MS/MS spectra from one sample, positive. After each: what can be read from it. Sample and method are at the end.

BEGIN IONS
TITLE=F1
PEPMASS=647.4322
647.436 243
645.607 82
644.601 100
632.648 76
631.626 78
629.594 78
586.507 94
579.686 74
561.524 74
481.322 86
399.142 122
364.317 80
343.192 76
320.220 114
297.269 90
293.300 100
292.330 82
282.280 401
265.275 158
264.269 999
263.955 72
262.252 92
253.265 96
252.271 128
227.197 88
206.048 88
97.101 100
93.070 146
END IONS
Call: Low-mass fragments fit 97.101 C7H13+, 93.070 C7H9+. No formula scored well. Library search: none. tR 767 s.

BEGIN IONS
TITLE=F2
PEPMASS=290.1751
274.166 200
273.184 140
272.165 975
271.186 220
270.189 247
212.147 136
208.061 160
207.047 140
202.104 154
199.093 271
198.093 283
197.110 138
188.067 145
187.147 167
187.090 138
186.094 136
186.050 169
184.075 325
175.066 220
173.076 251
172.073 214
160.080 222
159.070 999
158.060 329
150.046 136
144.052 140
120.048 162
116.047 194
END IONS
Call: Losses from the precursor: H2O to 272.165. No formula scored well. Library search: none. tR 291 s.

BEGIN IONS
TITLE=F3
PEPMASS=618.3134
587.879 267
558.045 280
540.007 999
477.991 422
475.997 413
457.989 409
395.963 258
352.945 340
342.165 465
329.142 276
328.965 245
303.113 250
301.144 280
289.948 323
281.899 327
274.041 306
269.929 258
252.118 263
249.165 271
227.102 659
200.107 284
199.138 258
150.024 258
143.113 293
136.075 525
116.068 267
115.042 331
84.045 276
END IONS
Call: Low-mass fragments fit 84.045 C4H6NO+. Possible markers: 84.045 (glutamate or glutamine fragment). No formula scored well. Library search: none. tR 201 s.

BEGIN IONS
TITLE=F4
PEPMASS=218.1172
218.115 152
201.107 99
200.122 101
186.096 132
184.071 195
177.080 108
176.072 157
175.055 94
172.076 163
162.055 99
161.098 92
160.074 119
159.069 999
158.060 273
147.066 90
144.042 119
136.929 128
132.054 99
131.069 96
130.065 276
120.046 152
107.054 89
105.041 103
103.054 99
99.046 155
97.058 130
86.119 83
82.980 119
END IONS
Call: C13H16NO2+; most likely C13H15NO2 as [M+H]+. No structure assigned. tR 251 s.
Peak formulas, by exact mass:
  m/z 103.054 C8H7+
  m/z 130.065 C9H8N+ loss of C4H8O2
  m/z 158.060 C10H8NO+ loss of C3H8O
  m/z 161.098 C11H13O+ loss of C2H3NO
  m/z 162.055 C9H8NO2+ loss of C4H8
  m/z 172.076 C11H10NO+ loss of C2H6O
  m/z 176.072 C10H10NO2+ loss of C3H6

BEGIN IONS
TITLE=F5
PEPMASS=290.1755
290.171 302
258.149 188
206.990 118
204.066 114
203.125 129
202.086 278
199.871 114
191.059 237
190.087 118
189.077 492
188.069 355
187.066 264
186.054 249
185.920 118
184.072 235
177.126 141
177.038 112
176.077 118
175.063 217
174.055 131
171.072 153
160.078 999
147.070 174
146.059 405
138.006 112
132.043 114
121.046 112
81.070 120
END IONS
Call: Best ion formula, uncertain: C17H24NO3+. Much of the strong signal is not assigned to this ion. tR 342 s.

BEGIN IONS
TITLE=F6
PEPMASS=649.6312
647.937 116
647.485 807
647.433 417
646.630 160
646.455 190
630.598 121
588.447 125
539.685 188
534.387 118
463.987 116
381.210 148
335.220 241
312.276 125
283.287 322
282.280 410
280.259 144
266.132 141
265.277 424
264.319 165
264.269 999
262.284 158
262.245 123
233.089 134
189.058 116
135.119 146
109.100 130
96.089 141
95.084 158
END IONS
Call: Best ion formula, uncertain: C42H82NO3+. What was isolated is the M+1 isotope of that ion. tR 633 s.

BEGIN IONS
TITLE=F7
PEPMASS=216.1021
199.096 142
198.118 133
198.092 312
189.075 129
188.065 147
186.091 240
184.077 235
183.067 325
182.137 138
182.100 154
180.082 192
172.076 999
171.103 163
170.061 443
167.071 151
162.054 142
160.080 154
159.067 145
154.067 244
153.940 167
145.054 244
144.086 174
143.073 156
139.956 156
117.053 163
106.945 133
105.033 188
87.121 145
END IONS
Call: C13H14NO2+; most likely C13H13NO2 as [M+H]+. No structure assigned. tR 245 s.
Structure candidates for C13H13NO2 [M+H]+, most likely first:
  0.08 1,2,3,4-tetrahydrobenzo[h]quinoline-3,7-diol, Oc1cccc2c3c(ccc12)CC(O)CN3
  0.06 2-(2,5-dimethylpyrrol-1-yl)benzoic acid, Cc1ccc(C)n1-c1ccccc1C(=O)O
  0.86 not listed
Peak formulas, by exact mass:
  m/z 105.033 C7H5O+
  m/z 162.054 C9H8NO2+ loss of C4H6
  m/z 170.061 C11H8NO+ loss of C2H6O
  m/z 172.076 C11H10NO+ loss of C2H4O
  m/z 180.082 C13H10N+ loss of 2 H2O
  m/z 184.077 C12H10NO+ loss of CH4O
  m/z 186.091 C12H12NO+ loss of CH2O
  m/z 198.092 C13H12NO+ loss of H2O

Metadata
Organism listed for the study: Homo sapiens
Instrument: maXis
Preparation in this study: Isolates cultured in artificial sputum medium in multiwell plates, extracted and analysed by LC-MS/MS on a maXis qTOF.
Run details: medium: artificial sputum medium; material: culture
Study: CF Strains ASM Media
Repository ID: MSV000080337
